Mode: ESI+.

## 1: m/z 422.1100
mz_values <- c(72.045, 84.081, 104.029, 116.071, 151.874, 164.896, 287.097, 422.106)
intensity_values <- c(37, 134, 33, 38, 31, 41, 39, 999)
Low-mass fragments fit 116.071 C5H10NO2+, 84.081 C5H10N+, 72.045 C3H6NO+. Commonly read as 84.081 (lysine or pipecolate immonium), though other structures fit. Formula: undetermined. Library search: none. It comes off at 0.3 min.

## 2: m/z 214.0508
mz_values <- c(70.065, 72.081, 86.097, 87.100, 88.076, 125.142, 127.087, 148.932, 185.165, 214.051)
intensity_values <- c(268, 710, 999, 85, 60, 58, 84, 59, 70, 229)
Formula: undetermined. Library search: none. It comes off at 0.7 min.

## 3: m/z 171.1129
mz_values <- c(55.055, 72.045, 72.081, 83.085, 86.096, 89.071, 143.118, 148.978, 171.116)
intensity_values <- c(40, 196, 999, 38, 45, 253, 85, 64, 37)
ann <- c(NA, "C3H6NO+ (loss of C5H9NO)", "C4H10N+ (loss of C4H5NO2)", NA, "C5H12N+ (loss of C3H3NO2)", "C3H9N2O+ (loss of C5H6O)", "C7H15N2O+ (loss of CO)", NA, NA)
Likely formula C8H14N2O2 ([M+H]+, ion C8H15N2O2+). It comes off at 2.3 min.
Possible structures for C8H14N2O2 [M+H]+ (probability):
  2-methyl-5-propan-2-yl-2,5-dihydropyrazine-3,6-diol, CC1N=C(O)C(C(C)C)N=C1O, p=0.29
  other, p=0.71

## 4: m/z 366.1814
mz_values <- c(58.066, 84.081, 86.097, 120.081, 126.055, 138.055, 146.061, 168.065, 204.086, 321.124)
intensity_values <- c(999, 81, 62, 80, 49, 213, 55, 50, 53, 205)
Precursor loses C2H7N to 321.124. Low-mass fragments fit 168.065 C8H10NO3+, 120.081 C8H10N+, 86.097 C5H12N+, 84.081 C5H10N+, 58.066 C3H8N+. Ranked ion formulas (unconfirmed): C21H24N3O3+ (85% of fragment height); C19H29NO4P+ (85% of fragment height). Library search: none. It comes off at 2.3 min.

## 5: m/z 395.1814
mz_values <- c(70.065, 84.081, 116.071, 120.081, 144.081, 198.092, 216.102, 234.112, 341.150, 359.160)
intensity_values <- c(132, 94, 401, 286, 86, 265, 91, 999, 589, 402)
Precursor loses 2 H2O to 359.160, 3 H2O to 341.150. Low-mass fragments fit 144.081 C10H10N+, 120.081 C8H10N+, 116.071 C5H10NO2+, 84.081 C5H10N+, 70.065 C4H8N+. Commonly read as 120.081 (phenylalanine immonium), though other structures fit. Ranked ion formulas (unconfirmed): C19H27N2O7+ (91% of fragment height). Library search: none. It comes off at 2.4 min.

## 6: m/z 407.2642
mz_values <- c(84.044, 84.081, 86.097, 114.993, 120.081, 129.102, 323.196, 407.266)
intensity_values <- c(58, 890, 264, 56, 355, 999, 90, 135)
ann <- c("C4H6NO+", "C5H10N+", "C5H12N+", NA, "C8H10N+", "C6H13N2O+", "C17H27N2O4+ (loss of C4H8N2)", "C21H35N4O4+ precursor")
Tentatively Lys-Phe-Leu, CC(C)CC(NC(=O)C(Cc1ccccc1)NC(=O)C(N)CCCCN)C(=O)O or a related isomer (C21H34N4O4, [M+H]+). It comes off at 2.4 min.
Possible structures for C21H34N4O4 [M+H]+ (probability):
  Lys-Phe-Leu, CC(C)CC(NC(=O)C(Cc1ccccc1)NC(=O)C(N)CCCCN)C(=O)O, p=0.08
  Lys-Phe-Ile, CCC(C)C(NC(=O)C(Cc1ccccc1)NC(=O)C(N)CCCCN)C(=O)O, p=0.05
  other, p=0.87

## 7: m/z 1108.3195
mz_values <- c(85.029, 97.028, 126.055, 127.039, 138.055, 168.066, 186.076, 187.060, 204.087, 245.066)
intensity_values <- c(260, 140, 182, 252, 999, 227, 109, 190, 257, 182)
Low-mass fragments fit 168.066 C8H10NO3+, 138.055 C7H8NO2+, 126.055 C6H8NO2+, 97.028 C5H5O2+, 85.029 C4H5O2+. Formula: undetermined. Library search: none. It comes off at 3.0 min.

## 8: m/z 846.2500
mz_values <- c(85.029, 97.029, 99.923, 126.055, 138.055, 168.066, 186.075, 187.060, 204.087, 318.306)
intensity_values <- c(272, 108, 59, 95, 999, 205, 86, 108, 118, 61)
Low-mass fragments fit 168.066 C8H10NO3+, 138.055 C7H8NO2+, 126.055 C6H8NO2+, 97.029 C5H5O2+, 85.029 C4H5O2+. Formula: undetermined. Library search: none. It comes off at 3.0 min.

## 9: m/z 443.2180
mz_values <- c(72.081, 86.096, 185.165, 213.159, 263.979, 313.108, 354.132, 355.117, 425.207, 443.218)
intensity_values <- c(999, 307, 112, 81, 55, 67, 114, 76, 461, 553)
ann <- c("C4H10N+", "C5H12N+", "C10H21N2O+", "C11H21N2O2+", NA, "C18H17O5+ (loss of C6H14N2O)", "C20H20NO5+ (loss of C4H11NO)", "C20H19O6+ (loss of C4H12N2)", "C24H29N2O5+ (loss of H2O)", "C24H31N2O6+ precursor")
Ion formula probably C24H31N2O6+. It comes off at 3.2 min.

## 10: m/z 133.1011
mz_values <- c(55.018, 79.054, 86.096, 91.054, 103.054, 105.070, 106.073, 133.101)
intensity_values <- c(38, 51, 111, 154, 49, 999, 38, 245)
Precursor loses C2H4 to 105.070, C3H6 to 91.054. Low-mass fragments fit 105.070 C8H9+, 91.054 C7H7+, 79.054 C6H7+. Commonly read as 91.054 (benzyl or tropylium), though other structures fit. Formula: undetermined. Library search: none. It comes off at 3.2 min.

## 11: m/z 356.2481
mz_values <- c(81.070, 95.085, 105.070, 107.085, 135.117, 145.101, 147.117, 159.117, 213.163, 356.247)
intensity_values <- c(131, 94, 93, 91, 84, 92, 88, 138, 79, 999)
Low-mass fragments fit 147.117 C11H15+, 145.101 C11H13+, 135.117 C10H15+, 107.085 C8H11+, 105.070 C8H9+, 95.085 C7H11+, 81.070 C6H9+. Formula: undetermined. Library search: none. It comes off at 4.4 min.

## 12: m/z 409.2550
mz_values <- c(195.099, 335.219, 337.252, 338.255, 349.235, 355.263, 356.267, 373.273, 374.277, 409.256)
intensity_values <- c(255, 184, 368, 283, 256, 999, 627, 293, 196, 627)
Precursor loses C2H4O2 to 349.235. Formula: undetermined. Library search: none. It comes off at 5.8 min.

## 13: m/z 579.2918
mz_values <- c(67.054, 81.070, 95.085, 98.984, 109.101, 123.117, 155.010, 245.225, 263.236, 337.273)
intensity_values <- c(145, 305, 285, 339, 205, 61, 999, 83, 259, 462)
ann <- c("C5H7+", "C6H9+", "C7H11+", "H4O4P+", "C8H13+", "C9H15+", "C3H8O5P+", "C18H29+", "C18H31O+", "C21H37O3+")
Ion formula probably C27H48O11P+. It comes off at 5.8 min.

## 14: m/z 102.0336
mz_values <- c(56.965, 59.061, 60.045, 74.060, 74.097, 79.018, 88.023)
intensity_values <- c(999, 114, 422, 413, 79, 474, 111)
Formula: undetermined. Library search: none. It comes off at 6.9 min.

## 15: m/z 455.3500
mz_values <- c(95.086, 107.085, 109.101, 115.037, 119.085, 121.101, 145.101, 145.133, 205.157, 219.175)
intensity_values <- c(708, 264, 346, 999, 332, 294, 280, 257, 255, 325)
ann <- c("C7H11+", "C8H11+", "C8H13+", NA, "C9H11+", "C9H13+", "C11H13+", NA, NA, "C15H23O+")
Composition C30H47O3+; not identified further. It comes off at 7.1 min.

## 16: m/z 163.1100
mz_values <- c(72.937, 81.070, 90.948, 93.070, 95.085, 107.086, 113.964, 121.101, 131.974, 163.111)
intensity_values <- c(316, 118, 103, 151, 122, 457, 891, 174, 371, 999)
Ion formula probably C11H15O+. It comes off at 7.3 min.

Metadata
Source: Mus musculus
Mass spectrometer: Q Exactive
This injection: strain: C57BL/6N; method: C18 reverse phase, positive mode, Q Exactive; social defeat: SHC; treatment: heat-killed Mycobacterium vaccae immunization (vs vehicle); setting: chronic disruption of rhythms; material: feces; time: day 48; latitude and longitude as deposited: 40.10 N, 107.25 W
Title: ONR Primary - Stool
